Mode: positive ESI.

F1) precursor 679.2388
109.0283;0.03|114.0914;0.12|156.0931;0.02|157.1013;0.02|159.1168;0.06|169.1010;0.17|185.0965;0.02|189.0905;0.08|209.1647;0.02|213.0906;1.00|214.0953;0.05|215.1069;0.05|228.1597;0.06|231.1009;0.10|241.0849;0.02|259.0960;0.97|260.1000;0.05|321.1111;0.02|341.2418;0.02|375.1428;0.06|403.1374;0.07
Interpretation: By mass alone: 169.1010 C13H13+, 159.1168 C12H15+, 114.0914 C6H12NO+. Formula: undetermined. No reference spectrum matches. Retention time: 172 s.

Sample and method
Sample origin: Euphorbiaceae
Acquired on: Q-Exactive Plus
Preparation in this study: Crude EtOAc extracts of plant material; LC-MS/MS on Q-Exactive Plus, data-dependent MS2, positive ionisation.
Method: Q-Exactive Plus, ddMS2, positive mode
Extract: ethyl acetate
Material: plant crude extract
Setting: New Caledonia
Project: New Caledonian Euphorbiaceae part2
Repository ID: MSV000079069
